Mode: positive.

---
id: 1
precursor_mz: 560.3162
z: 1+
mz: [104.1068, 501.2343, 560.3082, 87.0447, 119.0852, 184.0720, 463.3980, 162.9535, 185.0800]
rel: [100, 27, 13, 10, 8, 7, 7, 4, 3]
label: ["C5H14NO+", "C23H43KO7P+ (C3H9N lost)", "precursor", "C4H7O2+", "C9H11+", null, null, null, null]
Result: Likely the lipid LPC 18:1 (C26H52NO7P, [M+K]+). Another ion of the same compound would help confirm this. Observed at 3.7 min.

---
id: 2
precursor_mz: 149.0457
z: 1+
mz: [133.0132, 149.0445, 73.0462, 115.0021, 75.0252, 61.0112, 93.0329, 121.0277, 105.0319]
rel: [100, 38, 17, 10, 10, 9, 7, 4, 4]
label: ["C4H5O5+ (CH4 lost)", "precursor", null, "C4H3O4+ (CH6O lost)", null, null, null, null, null]
Result: Best ion formula, uncertain: C5H9O5+. Observed at 3.5 min.

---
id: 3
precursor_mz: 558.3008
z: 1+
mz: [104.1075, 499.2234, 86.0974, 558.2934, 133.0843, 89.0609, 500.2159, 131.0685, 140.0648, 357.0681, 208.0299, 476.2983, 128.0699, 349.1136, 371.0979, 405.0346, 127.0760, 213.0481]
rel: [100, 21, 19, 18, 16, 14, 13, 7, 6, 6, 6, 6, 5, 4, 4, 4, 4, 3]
label: ["C5H14NO+", "C23H41KO7P+ (C3H9N lost)", null, "precursor", null, null, "C22H40KNO7P+ (C4H10 lost)", null, null, null, null, null, "C6H10NO2+", null, null, null, null, null]
Result: Likely the lipid LPC 18:2 (C26H50NO7P, [M+K]+). This scan alone may not settle the call. Observed at 3.4 min.

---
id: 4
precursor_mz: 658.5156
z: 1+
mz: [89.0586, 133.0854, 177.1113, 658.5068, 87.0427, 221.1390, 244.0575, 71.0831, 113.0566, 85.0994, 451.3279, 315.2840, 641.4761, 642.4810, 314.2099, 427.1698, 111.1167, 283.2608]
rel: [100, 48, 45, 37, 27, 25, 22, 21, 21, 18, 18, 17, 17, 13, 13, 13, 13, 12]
label: ["C4H9O2+", "C6H13O3+", "C8H17O4+", "precursor", null, "C10H21O5+", null, null, null, null, null, null, null, "C32H68NO11+ (CH4 lost)", "C20H28NO2+", null, "C8H15+", null]
Result: [M+NH4]+ of C33H68O11; a weak lead is C13-Alcohol-10-ethoxylate, CCCCCCCCCCCCCOCCOCCOCCOCCOCCOCCOCCOCCOCCOCCO or something close to it. Likely class: Organooxygen compounds. Observed at 3.3 min.
Ranked candidates for C33H68O11 [M+NH4]+: C13-Alcohol-10-ethoxylate, CCCCCCCCCCCCCOCCOCCOCCOCCOCCOCCOCCOCCOCCOCCO: 41% | CC(C)CCCCCCCCCCOCCOCCOCCOCCOCCOCCOCCOCCOCCOCCO: 5% | none of these: 54%

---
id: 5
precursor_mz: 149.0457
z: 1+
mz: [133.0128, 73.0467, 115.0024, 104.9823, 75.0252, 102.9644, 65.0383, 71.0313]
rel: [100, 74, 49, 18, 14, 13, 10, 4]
label: ["C4H5O5+ (CH4 lost)", null, "C4H3O4+ (CH6O lost)", "C2HO5+ (C3H8 lost)", null, null, null, null]
Result: Best ion formula, uncertain: C5H9O5+. This scan alone may not settle the call. Observed at 3.5 min.

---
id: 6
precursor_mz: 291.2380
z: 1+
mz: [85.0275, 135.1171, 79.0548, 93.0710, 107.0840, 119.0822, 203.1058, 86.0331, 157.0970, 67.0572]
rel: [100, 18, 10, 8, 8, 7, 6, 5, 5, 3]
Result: Small ions: 79.0548 C6H7+. Observed at 3.3 min.

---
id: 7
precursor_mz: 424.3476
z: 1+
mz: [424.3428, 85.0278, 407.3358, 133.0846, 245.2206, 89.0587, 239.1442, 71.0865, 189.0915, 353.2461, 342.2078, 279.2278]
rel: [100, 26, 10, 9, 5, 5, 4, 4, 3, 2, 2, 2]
label: ["precursor", "C4H5O2+", null, null, null, null, null, "C5H11+", "C12H13O2+", null, null, null]
Result: The ion is C25H46NO4+. Likely class: Fatty Acyls. This scan alone may not settle the call. Observed at 3.3 min.

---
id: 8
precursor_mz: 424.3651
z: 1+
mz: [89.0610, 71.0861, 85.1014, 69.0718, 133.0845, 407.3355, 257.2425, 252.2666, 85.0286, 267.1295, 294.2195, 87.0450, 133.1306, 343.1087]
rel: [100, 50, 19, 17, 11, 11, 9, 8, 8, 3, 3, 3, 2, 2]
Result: The ion is C22H50NO6+. This scan alone may not settle the call. Observed at 3.6 min.

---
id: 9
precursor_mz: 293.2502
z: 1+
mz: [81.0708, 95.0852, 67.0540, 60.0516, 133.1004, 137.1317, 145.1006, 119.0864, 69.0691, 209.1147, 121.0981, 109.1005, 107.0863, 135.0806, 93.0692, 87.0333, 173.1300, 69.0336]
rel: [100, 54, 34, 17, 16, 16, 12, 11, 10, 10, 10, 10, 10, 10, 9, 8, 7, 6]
label: ["C6H9+", "C7H11+", "C5H7+", null, "C10H13+", "C10H17+", "C11H13+", "C9H11+", "C5H9+", null, null, "C8H13+", "C8H11+", "C9H11O+", "C7H9+", null, null, "C4H5O+"]
Result: Best ion formula, uncertain: C19H33O2+. Observed at 3.5 min.

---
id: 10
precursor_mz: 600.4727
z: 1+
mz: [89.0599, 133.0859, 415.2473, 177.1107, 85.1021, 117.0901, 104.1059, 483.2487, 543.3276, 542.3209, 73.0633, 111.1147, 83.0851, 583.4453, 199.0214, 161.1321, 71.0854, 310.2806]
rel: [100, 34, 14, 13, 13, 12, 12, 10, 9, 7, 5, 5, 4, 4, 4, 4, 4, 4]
label: ["C4H9O2+", "C6H13O3+", null, null, "C6H13+", "C6H13O2+", null, null, null, null, null, null, "C6H11+", null, null, null, null, null]
Result: [M+NH4]+ of C30H62O10; a weak lead is Polidocanol, CCCCCCCCCCCCOCCOCCOCCOCCOCCOCCOCCOCCOCCO or something close to it. Likely class: Organooxygen compounds. Observed at 3.4 min.
Ranked candidates for C30H62O10 [M+NH4]+: Polidocanol, CCCCCCCCCCCCOCCOCCOCCOCCOCCOCCOCCOCCOCCO: 54% | none of these: 46%

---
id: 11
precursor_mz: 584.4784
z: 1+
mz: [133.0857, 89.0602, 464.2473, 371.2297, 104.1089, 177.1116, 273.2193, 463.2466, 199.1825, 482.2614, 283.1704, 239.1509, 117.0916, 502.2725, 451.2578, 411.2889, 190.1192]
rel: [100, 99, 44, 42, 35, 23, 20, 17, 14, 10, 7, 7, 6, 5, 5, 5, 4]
label: ["C6H13O3+", "C4H9O2+", null, "C16H35O9+", null, "C8H17O4+", "C19H29O+", null, null, null, null, null, "C6H13O2+", null, null, null, null]
Result: C30H66NO9+; most likely C30H62O9 as [M+NH4]+. No structure assigned. Likely class: Organooxygen compounds. Observed at 3.8 min.
Ranked candidates for C30H62O9 [M+NH4]+: CCCCCCCCCCCCCCOCCOCCOCCOCCOCCOCCOCCOCCO: 51% | none of these: 49%

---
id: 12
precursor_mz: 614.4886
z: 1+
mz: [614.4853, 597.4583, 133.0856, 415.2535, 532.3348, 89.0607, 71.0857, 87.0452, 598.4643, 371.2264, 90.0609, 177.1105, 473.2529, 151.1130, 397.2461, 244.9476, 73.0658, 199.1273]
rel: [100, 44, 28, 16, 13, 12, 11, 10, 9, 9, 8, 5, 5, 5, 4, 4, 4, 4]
label: ["precursor", "C31H65O10+ (NH3 lost)", "C6H13O3+", "C18H39O10+", null, null, "C5H11+", null, null, "C16H35O9+", null, null, null, null, null, null, null, null]
Result: C31H68NO10+; most likely C31H64O10 as [M+NH4]+. No structure assigned. This scan alone may not settle the call. Observed at 3.4 min.
Ranked candidates for C31H64O10 [M+NH4]+: CCCCCCCCCCCCCOCCOCCOCCOCCOCCOCCOCCOCCOCCO: 14% | none of these: 86%

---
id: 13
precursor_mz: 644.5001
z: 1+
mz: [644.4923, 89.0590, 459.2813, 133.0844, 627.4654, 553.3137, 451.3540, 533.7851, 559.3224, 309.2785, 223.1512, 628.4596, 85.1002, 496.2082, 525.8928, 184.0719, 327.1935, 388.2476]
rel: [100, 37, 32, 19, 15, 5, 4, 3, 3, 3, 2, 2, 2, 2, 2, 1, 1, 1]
label: ["precursor", "C4H9O2+", "C20H43O11+", null, "C32H67O11+ (NH3 lost)", null, null, null, null, "C20H37O2+", null, "C31H66NO11+ (CH4 lost)", "C6H13+", null, null, null, null, null]
Result: C32H70NO11+; most likely C32H66O11 as [M+NH4]+. No structure assigned. Likely class: Organooxygen compounds. Observed at 3.4 min.
Ranked candidates for C32H66O11 [M+NH4]+: CCCCCCCCCCCCOCCOCCOCCOCCOCCOCCOCCOCCOCCOCCO: 26% | CCCCCCCCCCC(C)OCCOCCOCCOCCOCCOCCOCCOCCOCCOCCO (in silico): 3% | none of these: 71%

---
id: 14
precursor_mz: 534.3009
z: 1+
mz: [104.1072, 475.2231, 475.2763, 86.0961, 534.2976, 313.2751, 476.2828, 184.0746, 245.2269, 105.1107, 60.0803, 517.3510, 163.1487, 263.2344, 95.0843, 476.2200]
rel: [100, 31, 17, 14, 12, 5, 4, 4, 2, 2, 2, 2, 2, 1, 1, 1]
label: ["C5H14NO+", "C21H41KO7P+ (C3H9N lost)", null, "C5H12N+", "precursor", "C19H37O3+", null, "C12H10NO+", null, null, null, null, null, null, null, null]
Result: Likely the lipid LPC 16:0 (C24H50NO7P, [M+K]+). Observed at 3.6 min.

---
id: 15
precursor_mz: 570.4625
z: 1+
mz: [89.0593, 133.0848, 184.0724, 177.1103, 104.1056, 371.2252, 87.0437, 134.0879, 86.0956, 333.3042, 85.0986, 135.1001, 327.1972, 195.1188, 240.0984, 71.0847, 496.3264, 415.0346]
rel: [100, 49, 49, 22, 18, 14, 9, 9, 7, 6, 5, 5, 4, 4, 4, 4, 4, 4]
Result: Small ions: 89.0593 C4H9O2+, 87.0437 C4H7O2+, 86.0956 C5H12N+. Commonly read as 89.0593 (polyethylene glycol unit), though other structures fit. Observed at 3.6 min.

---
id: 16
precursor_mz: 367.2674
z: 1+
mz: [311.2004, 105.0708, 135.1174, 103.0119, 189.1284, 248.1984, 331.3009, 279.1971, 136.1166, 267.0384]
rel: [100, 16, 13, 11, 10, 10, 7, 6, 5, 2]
label: ["C21H27O2+ (C4H8 lost)", "C8H9+", "C10H15+", null, "C13H17O+", null, null, null, null, null]
Result: Best ion formula, uncertain: C25H35O2+. Observed at 3.8 min.

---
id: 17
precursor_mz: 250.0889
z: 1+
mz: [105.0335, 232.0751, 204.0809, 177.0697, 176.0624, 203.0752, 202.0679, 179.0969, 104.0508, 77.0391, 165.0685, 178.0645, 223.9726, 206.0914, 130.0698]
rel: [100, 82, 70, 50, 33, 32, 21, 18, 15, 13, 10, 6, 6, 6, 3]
label: ["C7H5O+", "C16H10NO+ (H2O lost)", "C15H10N+ (CH2O2 lost)", "C14H9+ (C2H3NO2 lost)", "C14H8+•", null, null, null, null, "C6H5+", null, null, null, null, null]
Result: Tentatively 2-Cyano-3,3-diphenylacrylic acid, N#CC(C(=O)O)=C(c1ccccc1)c1ccccc1 (C16H11NO2, [M+H]+). Observed at 3.6 min.
Ranked candidates for C16H11NO2 [M+H]+: 2-Cyano-3,3-diphenylacrylic acid, N#CC(C(=O)O)=C(c1ccccc1)c1ccccc1: 64% | none of these: 36%

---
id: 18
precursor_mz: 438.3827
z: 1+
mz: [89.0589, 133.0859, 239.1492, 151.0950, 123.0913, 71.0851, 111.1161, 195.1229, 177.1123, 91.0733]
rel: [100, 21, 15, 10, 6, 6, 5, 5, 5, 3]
label: [null, null, "C10H23O6+", null, null, "C5H11+", "C8H15+", "C8H19O5+", null, null]
Result: C23H52NO6+; most likely C23H48O6 as [M+NH4]+. No structure assigned. Likely class: Organooxygen compounds. Observed at 3.7 min.
Ranked candidates for C23H48O6 [M+NH4]+: 2-[2-[2-[2-(2-tridecoxyethoxy)ethoxy]ethoxy]ethoxy]ethanol, CCCCCCCCCCCCCOCCOCCOCCOCCOCCO: 13% | CCCCCCCCCCCC(C)OCCOCCOCCOCCOCCO (in silico): 8% | CCCCCCCC(CCCCC)OCCOCCOCCOCCOCCO: 3% | none of these: 76%

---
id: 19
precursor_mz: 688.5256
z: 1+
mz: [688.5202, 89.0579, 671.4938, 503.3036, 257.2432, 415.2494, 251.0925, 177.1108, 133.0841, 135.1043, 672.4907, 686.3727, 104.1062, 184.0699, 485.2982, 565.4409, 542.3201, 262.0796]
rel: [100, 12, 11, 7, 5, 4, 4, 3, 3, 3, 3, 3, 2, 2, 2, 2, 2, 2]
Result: The ion is C34H74NO12+. This scan alone may not settle the call. Observed at 3.4 min.

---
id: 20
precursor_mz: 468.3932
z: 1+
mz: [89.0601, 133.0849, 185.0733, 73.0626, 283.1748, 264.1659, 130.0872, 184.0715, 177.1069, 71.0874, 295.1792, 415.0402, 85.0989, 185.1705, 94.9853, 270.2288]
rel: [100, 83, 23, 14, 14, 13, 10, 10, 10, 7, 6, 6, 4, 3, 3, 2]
label: [null, null, null, null, "C12H27O7+", null, null, null, null, null, null, null, null, null, null, null]
Result: C24H54NO7+; most likely C24H50O7 as [M+NH4]+. No structure assigned. Likely class: Organooxygen compounds. This scan alone may not settle the call. Observed at 3.5 min.
Ranked candidates for C24H50O7 [M+NH4]+: Hexaethylene glycol monododecyl ether, CCCCCCCCCCCCOCCOCCOCCOCCOCCOCCO: 41% | CCCCCCCCCCC(C)OCCOCCOCCOCCOCCOCCO (in silico): 4% | CCCCCCCC(CCCC)OCCOCCOCCOCCOCCOCCO: 3% | none of these: 52%

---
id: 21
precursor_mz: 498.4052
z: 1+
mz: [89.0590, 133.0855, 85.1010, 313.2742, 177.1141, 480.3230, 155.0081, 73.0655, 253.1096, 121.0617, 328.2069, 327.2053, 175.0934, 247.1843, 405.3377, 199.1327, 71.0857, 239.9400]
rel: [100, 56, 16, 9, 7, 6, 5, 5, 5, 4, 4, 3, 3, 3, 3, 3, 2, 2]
label: ["C4H9O2+", "C6H13O3+", "C6H13+", null, null, null, null, "C4H9O+", null, null, null, null, null, null, null, null, null, null]
Result: [M+NH4]+ of C25H52O8; a weak lead is CCCCCCCCCCCOCCOCCOCCOCCOCCOCCOCCO or something close to it. Likely class: Organooxygen compounds. Observed at 3.3 min.
Ranked candidates for C25H52O8 [M+NH4]+: CCCCCCCCCCCOCCOCCOCCOCCOCCOCCOCCO: 67% | none of these: 33%

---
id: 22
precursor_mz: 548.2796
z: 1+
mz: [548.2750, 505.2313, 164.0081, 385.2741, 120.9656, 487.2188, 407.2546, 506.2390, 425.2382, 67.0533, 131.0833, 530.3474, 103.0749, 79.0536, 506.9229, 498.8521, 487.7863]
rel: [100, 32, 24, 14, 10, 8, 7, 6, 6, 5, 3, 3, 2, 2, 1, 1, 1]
label: ["precursor", "C25H39NaO7P+ (C2H5N lost)", "C2H8NNaO4P+", "C25H37O3+", null, "C25H37NaO6P+ (C2H7NO lost)", "C25H36NaO3+", "C25H40NaO7P+•", null, "C5H7+", null, null, "C5H11O2+", "C6H7+", null, null, null]
Result: Tentatively the lipid LPE 22:6 (C27H44NO7P, [M+Na]+). Observed at 3.4 min.

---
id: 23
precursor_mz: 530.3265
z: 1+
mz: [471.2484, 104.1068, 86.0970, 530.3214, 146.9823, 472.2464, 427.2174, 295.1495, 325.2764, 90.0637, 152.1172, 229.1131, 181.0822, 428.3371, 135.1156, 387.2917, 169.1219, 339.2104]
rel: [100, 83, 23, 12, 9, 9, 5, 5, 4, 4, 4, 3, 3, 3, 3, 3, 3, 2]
label: ["C22H41NaO7P+ (C3H9N lost)", "C5H14NO+", "C5H12N+", "precursor", "C2H5NaO4P+", null, null, null, null, null, null, null, null, null, null, null, null, null]
Result: Tentatively the lipid LPC 17:1 (C25H50NO7P, [M+Na]+). Observed at 3.5 min.

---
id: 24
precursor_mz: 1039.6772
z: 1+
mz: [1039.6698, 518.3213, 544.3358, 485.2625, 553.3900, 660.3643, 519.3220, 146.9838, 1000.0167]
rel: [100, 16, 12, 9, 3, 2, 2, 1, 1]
label: ["precursor", null, null, null, null, "C29H60NO11P2+", null, "C4H4O4P+", null]
Result: Tentatively the lipid LPC 18:2 (C26H50NO7P, [2M+H]+). Another ion of the same compound would help confirm this. Observed at 3.6 min.

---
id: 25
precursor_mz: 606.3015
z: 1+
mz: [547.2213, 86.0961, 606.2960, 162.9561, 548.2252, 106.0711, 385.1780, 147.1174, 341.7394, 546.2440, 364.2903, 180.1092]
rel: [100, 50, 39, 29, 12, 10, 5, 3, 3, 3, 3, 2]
label: ["C27H41KO7P+ (C3H9N lost)", "C5H12N+", "precursor", "C2H5KO4P+", null, null, null, null, null, null, null, null]
Result: Tentatively the lipid LPC 22:6 (C30H50NO7P, [M+K]+). Another ion of the same compound would help confirm this. Observed at 3.3 min.

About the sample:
MS platform: 6560 Q-TOF LC/MS
Study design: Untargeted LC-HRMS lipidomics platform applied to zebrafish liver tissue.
Run type: pooled QC
Dataset: Lipidomics of zebrafish liver tissues
